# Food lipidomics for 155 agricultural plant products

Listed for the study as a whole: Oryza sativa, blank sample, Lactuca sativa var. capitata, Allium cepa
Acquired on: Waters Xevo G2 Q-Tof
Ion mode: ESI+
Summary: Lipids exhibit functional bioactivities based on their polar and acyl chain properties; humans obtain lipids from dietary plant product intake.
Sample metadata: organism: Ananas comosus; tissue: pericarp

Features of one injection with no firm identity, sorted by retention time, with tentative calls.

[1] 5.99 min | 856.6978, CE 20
[135.1202]=6
[147.1189]=4
[149.1270]=2
[149.1338]=3
[161.1352]=5
[163.1547]=4
[177.1596]=2
[203.1819]=8
[215.1797]=2
[229.1970]=3
[257.2234]=2
[262.2606]=5
[263.2700]=2
[287.2693]=4
[299.2729]=2
[315.3053]=5 [C23H39+]
[319.2621]=3
[371.2453]=2
[372.2679]=2
[395.3648]=2
[397.3830]=100 [C29H49+]
[398.3847]=28
[399.3865]=5
[408.2742]=2
[425.2856]=2
[657.6144]=3
[674.6510]=2
[856.6888]=2
ID: Ion C53H94NO7+, likely [M+NH4]+ of C53H90O7; structure open. Likely class: Steroids and steroid derivatives.
Ranked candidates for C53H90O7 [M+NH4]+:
- CCCCCC=CCC=CCCCCCCCC(=O)OCC1OC(OC2CCC3(C)C(=CCC4C3CCC3(C)C(C(C)CCC(CC)C(C)C)CCC43)C2)C(O)C(O)C1O: 0.30
- Isofucosterol 3-O-[6-O-(9-Octadecenoyl)-b-glucopyranoside], CC=C(CCC(C)C1CCC2C3CC=C4CC(OC5OC(COC(=O)CCCCCCCC=CCCCCCCCC)C(O)C(O)C5O)CCC4(C)C3CCC12C)C(C)C: 0.05
- CCCCCCCCCC=CCCCCCCCC(=O)OCC1OC(OC2CCC3(C)C(=CCC4C3CCC3(C)C(C(C)C=CC(C)C(C)C)CCC43)C2)C(O)C(O)C1O: 0.05
- C=C(C)C(CC)CCC(C)C1CCC2C3CC=C4CC(OC5OC(COC(=O)CCCCCCCC=CCCCCCCCC)C(O)C(O)C5O)CCC4(C)C3CCC12C: 0.03
- not listed: 0.57

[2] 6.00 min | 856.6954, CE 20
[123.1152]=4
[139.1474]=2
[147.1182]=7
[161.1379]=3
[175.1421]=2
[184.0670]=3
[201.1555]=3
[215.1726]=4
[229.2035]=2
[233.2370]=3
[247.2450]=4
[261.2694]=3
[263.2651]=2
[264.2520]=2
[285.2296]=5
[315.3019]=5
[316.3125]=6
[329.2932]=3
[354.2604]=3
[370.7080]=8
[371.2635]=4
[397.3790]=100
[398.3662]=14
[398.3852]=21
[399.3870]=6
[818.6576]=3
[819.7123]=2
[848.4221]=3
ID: Composition C53H94NO7+; not identified further. This scan alone may not settle the call.

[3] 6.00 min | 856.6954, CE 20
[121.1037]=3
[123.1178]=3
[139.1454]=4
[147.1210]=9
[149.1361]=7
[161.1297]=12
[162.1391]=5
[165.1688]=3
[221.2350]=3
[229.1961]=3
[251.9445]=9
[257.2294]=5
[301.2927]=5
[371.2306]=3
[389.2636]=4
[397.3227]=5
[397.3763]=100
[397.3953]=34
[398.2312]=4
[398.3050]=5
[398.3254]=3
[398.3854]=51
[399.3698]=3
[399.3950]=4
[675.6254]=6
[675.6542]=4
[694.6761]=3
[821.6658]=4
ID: Composition C53H94NO7+; not identified further. This scan alone may not settle the call. Some main peaks are unassigned, so the spectrum may be mixed.

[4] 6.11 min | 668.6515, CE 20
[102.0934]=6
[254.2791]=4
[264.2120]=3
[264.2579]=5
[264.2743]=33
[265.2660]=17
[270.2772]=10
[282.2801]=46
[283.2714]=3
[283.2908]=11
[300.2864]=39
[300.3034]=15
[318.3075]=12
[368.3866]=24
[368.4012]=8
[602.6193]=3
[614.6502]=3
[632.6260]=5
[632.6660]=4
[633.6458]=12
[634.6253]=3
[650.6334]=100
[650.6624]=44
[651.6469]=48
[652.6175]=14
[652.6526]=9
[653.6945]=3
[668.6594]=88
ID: Composition C42H86NO4+; not identified further. This scan alone may not settle the call.

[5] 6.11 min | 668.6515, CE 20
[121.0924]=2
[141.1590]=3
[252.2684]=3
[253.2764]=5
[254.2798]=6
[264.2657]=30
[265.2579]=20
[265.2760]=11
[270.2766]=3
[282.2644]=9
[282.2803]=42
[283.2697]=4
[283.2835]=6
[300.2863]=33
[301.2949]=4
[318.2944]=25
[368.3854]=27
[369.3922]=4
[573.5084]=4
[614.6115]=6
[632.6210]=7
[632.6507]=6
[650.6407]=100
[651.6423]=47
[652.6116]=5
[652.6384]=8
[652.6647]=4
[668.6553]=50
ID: A weak lead: Cer 42:0;O3, C42H85NO4, [M+H]+.

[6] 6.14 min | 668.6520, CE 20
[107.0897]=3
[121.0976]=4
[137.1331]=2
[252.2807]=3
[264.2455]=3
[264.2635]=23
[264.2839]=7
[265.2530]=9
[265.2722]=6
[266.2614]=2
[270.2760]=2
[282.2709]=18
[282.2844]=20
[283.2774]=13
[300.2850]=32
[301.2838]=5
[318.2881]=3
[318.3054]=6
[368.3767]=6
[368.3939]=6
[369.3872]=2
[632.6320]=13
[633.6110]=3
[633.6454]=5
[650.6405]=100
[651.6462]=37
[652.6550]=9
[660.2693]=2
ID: Composition C42H86NO4+; not identified further. This scan alone may not settle the call.

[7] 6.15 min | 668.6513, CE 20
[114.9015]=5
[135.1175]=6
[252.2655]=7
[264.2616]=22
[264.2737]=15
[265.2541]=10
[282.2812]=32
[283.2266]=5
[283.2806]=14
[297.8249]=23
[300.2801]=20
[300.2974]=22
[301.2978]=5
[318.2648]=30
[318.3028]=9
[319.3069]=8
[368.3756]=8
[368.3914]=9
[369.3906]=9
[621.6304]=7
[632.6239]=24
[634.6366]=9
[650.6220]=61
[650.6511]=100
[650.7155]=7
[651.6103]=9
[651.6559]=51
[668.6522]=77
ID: Tentative composition C42H86NO4+.

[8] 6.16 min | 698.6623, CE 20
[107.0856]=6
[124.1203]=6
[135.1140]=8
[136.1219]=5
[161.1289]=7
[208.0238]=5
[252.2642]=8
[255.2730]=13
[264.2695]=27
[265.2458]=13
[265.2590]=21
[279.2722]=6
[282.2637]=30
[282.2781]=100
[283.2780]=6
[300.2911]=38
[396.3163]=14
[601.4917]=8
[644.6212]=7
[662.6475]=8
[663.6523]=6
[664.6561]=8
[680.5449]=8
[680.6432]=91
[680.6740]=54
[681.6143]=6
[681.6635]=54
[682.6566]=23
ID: A weak lead: Cer 43:0;O4, C43H87NO5, [M+H]+.

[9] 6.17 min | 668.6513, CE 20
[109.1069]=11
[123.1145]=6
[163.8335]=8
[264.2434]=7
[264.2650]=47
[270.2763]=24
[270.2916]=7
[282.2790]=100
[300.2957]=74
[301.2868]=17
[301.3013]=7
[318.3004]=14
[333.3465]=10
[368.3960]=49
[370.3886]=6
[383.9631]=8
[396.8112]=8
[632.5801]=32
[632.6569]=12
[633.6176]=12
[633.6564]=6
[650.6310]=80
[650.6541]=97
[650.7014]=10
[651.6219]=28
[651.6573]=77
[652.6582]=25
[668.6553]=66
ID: Composition C42H86NO4+; not identified further. This scan alone may not settle the call.

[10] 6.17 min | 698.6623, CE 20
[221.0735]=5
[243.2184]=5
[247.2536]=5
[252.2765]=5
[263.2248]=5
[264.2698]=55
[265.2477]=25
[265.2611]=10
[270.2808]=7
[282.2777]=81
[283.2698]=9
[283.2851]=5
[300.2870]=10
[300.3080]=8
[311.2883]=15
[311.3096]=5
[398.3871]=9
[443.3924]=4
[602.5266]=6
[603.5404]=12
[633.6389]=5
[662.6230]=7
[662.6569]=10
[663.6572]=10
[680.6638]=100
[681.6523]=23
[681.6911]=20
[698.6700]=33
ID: Tentative composition C43H88NO5+. Some main peaks are unassigned, so the spectrum may be mixed.

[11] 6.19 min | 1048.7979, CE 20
[109.1051]=3
[151.1596]=2
[159.0304]=3
[181.1868]=4
[237.2204]=7 [C16H29O+]
[239.2337]=52
[240.2323]=3
[240.2466]=4
[323.2520]=3
[337.2774]=20 [C24H35N+•]
[338.2790]=2
[340.2831]=5 [C20H38NO3+]
[397.2493]=8
[397.2627]=3
[414.2372]=2
[415.2665]=100 [C22H39O7+]
[416.2680]=19
[416.2852]=6
[418.8706]=2
[419.2694]=4
[599.4904]=9 [C35H67O7+]
[599.5193]=4
[600.5204]=2
[601.4887]=3
[617.4872]=3
[617.5235]=7
[618.5197]=7
[1048.7908]=15 [C61H110NO12+ (precursor)]
ID: [M+NH4]+ of C61H106O12; a weak lead is CCCCCC=CCC=CCCCCCCCC(=O)OCC(COC1OC(C(=O)O)C(O)C(O)C1OC(=O)CCCCCCCCCCCCCCC)OC(=O)CCCCCCCC=CCC=CCCCCC or something close to it.
Ranked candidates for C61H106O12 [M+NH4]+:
- CCCCCC=CCC=CCCCCCCCC(=O)OCC(COC1OC(C(=O)O)C(O)C(O)C1OC(=O)CCCCCCCCCCCCCCC)OC(=O)CCCCCCCC=CCC=CCCCCC: 0.61
- not listed: 0.39

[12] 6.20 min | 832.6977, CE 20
[109.1034]=3
[121.1018]=3
[133.1081]=2
[135.1143]=9
[137.1333]=2
[147.1186]=7
[149.1305]=2
[149.1377]=2
[151.1470]=2
[161.1356]=6
[163.1486]=2
[175.1471]=2
[175.1542]=5
[189.1609]=3
[203.1761]=3
[203.1836]=2
[215.1814]=2
[229.2043]=2
[239.2304]=2
[241.1965]=2
[257.2216]=2
[299.2719]=2
[383.2691]=3
[397.3361]=2
[397.3819]=100 [C29H49+]
[398.3820]=33
[399.3835]=4
[401.2757]=6
ID: Sitoindoside I, CCCCCCCCCCCCCCCC(=O)OCC1OC(OC2CCC3(C)C(=CCC4C3CCC3(C)C(C(C)CCC(CC)C(C)C)CCC43)C2)C(O)C(O)C1O or a close isomer (C51H90O7, [M+NH4]+). Likely class: Steroids and steroid derivatives. This scan alone may not settle the call.
Ranked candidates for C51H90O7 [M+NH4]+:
- Sitoindoside I, CCCCCCCCCCCCCCCC(=O)OCC1OC(OC2CCC3(C)C(=CCC4C3CCC3(C)C(C(C)CCC(CC)C(C)C)CCC43)C2)C(O)C(O)C1O: 0.93
- not listed: 0.07

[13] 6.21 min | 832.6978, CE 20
[123.1143]=2
[123.1223]=2
[135.1185]=4
[137.1355]=2
[147.1191]=11
[149.1292]=4
[149.1686]=3
[151.1500]=2
[161.1353]=9
[175.1463]=3
[189.1590]=3
[203.1714]=2
[215.1716]=4
[217.1903]=3
[229.1912]=2
[243.2149]=3
[257.2387]=2
[285.1950]=3
[299.2725]=2
[383.2817]=6
[397.3810]=100 [C29H49+]
[398.3838]=23
[399.3871]=5
[401.2817]=4 [C29H37O+]
[401.2979]=5
[401.3278]=2
[402.3011]=2
[797.6505]=2
ID: Sitoindoside I, CCCCCCCCCCCCCCCC(=O)OCC1OC(OC2CCC3(C)C(=CCC4C3CCC3(C)C(C(C)CCC(CC)C(C)C)CCC43)C2)C(O)C(O)C1O or a close isomer (C51H90O7, [M+NH4]+). Likely class: Steroids and steroid derivatives. This scan alone may not settle the call.
Ranked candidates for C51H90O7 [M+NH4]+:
- Sitoindoside I, CCCCCCCCCCCCCCCC(=O)OCC1OC(OC2CCC3(C)C(=CCC4C3CCC3(C)C(C(C)CCC(CC)C(C)C)CCC43)C2)C(O)C(O)C1O: 0.26
- not listed: 0.74

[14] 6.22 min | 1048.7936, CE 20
[143.0395]=4
[237.2181]=7
[239.2375]=56 [C16H31O+]
[239.2604]=6
[240.2487]=5
[263.2349]=3
[335.2588]=6 [C21H35O3+]
[337.2726]=25 [C21H37O3+]
[338.2564]=6
[338.2758]=4
[339.2649]=3
[339.2906]=5 [C21H39O3+]
[340.2893]=5
[349.2226]=3
[358.2406]=3
[397.2520]=11 [C29H33O+]
[415.2281]=5 [C28H31O3+]
[415.2668]=100 [C22H39O7+]
[415.4148]=6 [C26H55O3+]
[416.2567]=9 [C28H34NO2+]
[416.2721]=27
[440.2550]=3
[599.5016]=7 [C39H67O4+]
[617.5131]=11 [C39H69O5+]
[618.4950]=6 [C34H68NO8+]
[618.5330]=3
[1031.7751]=3
[1048.8022]=14 [C61H110NO12+ (precursor)]
ID: [M+NH4]+ of C61H106O12; a weak lead is CCCCCC=CCC=CCCCCCCCC(=O)OCC(COC1OC(C(=O)O)C(O)C(O)C1OC(=O)CCCCCCCCCCCCCCC)OC(=O)CCCCCCCC=CCC=CCCCCC or something close to it.
Ranked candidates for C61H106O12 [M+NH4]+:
- CCCCCC=CCC=CCCCCCCCC(=O)OCC(COC1OC(C(=O)O)C(O)C(O)C1OC(=O)CCCCCCCCCCCCCCC)OC(=O)CCCCCCCC=CCC=CCCCCC: 0.60
- not listed: 0.40

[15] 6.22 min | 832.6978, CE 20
[109.0974]=2
[122.1064]=2
[125.1380]=6
[135.1198]=3
[147.1168]=9 [C11H15+]
[147.1243]=2
[161.1284]=6
[161.1345]=3
[165.1621]=2
[175.1472]=4
[175.1569]=3
[189.1648]=3
[191.1736]=2
[193.1993]=4
[203.1805]=2
[215.1789]=6 [C16H23+]
[217.1906]=4
[243.2084]=5
[247.2183]=2
[247.2480]=4
[257.2217]=6
[285.2611]=3
[315.3095]=3
[397.3802]=100 [C29H49+]
[398.3713]=12
[398.3848]=32
[399.3818]=3
[401.2859]=10 [C29H37O+]
ID: [M+NH4]+ of C51H90O7; a weak lead is Sitoindoside I, CCCCCCCCCCCCCCCC(=O)OCC1OC(OC2CCC3(C)C(=CCC4C3CCC3(C)C(C(C)CCC(CC)C(C)C)CCC43)C2)C(O)C(O)C1O or something close to it. Likely class: Steroids and steroid derivatives. This scan alone may not settle the call.
Ranked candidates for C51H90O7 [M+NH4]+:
- Sitoindoside I, CCCCCCCCCCCCCCCC(=O)OCC1OC(OC2CCC3(C)C(=CCC4C3CCC3(C)C(C(C)CCC(CC)C(C)C)CCC43)C2)C(O)C(O)C1O: 0.62
- CCCCCCCCCCCCCCCCC(=O)OCC1OC(OC2CCC3(C)C(=CCC4C3CCC3(C)C(C(C)CCC(C)C(C)C)CCC43)C2)C(O)C(O)C1O: 0.03
- not listed: 0.35

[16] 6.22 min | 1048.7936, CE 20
[109.1013]=2
[143.0304]=3
[143.0383]=3
[235.1186]=6 [C10H19O6+]
[237.2185]=6
[239.2390]=37
[240.2397]=5
[265.2541]=3
[319.2584]=3
[335.2565]=7 [C21H35O3+]
[337.2437]=8
[337.2671]=25
[338.2760]=3
[339.2795]=3
[367.2301]=2
[397.2554]=8 [C29H33O+]
[403.2543]=3
[404.2615]=3
[415.2688]=100 [C22H39O7+]
[416.2633]=12 [C21H38NO7+]
[416.2840]=6
[439.2725]=5
[600.4926]=8
[617.4912]=6
[617.5219]=6
[618.5107]=9 [C38H68NO5+]
[1040.8821]=7
[1048.7864]=20
ID: Ion C61H110NO12+, likely [M+NH4]+ of C61H106O12; structure open. This scan alone may not settle the call.
Ranked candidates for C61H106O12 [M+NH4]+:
- CCCCCC=CCC=CCCCCCCCC(=O)OCC(COC1OC(C(=O)O)C(O)C(O)C1OC(=O)CCCCCCCC=CCC=CCCCCC)OC(=O)CCCCCCCCCCCCCCC: 0.12
- CCCCCC=CCC=CCCCCCCCC(=O)OCC(COC1OC(C(=O)O)C(O)C(O)C1OC(=O)CCCCCCCCCCCCCCC)OC(=O)CCCCCCCC=CCC=CCCCCC: 0.05
- not listed: 0.83

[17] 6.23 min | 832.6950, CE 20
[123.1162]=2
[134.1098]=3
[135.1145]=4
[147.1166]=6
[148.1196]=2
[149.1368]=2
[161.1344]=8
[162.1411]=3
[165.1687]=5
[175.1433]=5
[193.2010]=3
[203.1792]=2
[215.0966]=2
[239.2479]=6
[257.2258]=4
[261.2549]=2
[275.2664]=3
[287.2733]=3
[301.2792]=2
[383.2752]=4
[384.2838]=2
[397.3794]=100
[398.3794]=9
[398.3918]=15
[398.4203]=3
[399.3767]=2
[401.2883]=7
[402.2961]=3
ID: Composition C51H94NO7+; not identified further. This scan alone may not settle the call.

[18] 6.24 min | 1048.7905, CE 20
[143.0415]=9
[159.0350]=4
[237.2248]=12
[239.2332]=51
[240.2327]=4
[241.2393]=6
[261.2239]=7
[267.0954]=4
[313.2755]=11 [C19H37O3+]
[315.2074]=4
[337.2703]=24
[338.2762]=7
[339.2944]=11 [C24H37N+•]
[353.2656]=5
[357.2433]=5 [C23H33O3+]
[397.2357]=5 [C25H33O4+]
[397.2568]=7 [C22H37O6+]
[415.2697]=100 [C22H39O7+]
[416.2561]=9
[416.2763]=38
[439.2510]=12
[439.2802]=19
[575.5158]=7
[599.4852]=4 [C35H67O7+]
[599.5149]=5
[600.5084]=4
[601.5280]=6
[617.5143]=26 [C39H69O5+]
ID: [M+NH4]+ of C61H106O12; a weak lead is CCCCCC=CCC=CCCCCCCCC(=O)OCC(COC1OC(C(=O)O)C(O)C(O)C1OC(=O)CCCCCCCCCCCCCCC)OC(=O)CCCCCCCC=CCC=CCCCCC or something close to it.
Ranked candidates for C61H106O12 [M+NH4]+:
- CCCCCC=CCC=CCCCCCCCC(=O)OCC(COC1OC(C(=O)O)C(O)C(O)C1OC(=O)CCCCCCCCCCCCCCC)OC(=O)CCCCCCCC=CCC=CCCCCC: 0.59
- not listed: 0.41

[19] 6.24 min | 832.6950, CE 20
[119.0766]=2
[123.1050]=2
[133.1000]=3
[147.0894]=2
[147.1175]=8 [C11H15+]
[149.1270]=6
[161.1348]=13
[163.1529]=2
[189.1577]=6
[189.1676]=2
[203.1793]=4
[215.1761]=5
[215.1887]=3
[226.8639]=3
[233.2213]=2
[239.2417]=2
[243.2090]=2
[247.3000]=2
[257.2255]=3
[285.2577]=2
[287.2762]=7
[295.1581]=2
[383.2693]=2
[383.2906]=4
[397.3803]=100 [C29H49+]
[398.3806]=25 [C28H48N+]
[401.2784]=5
[402.2985]=4 [C25H40NO3+]
ID: Tentative composition C51H94NO7+. Likely class: Steroids and steroid derivatives.
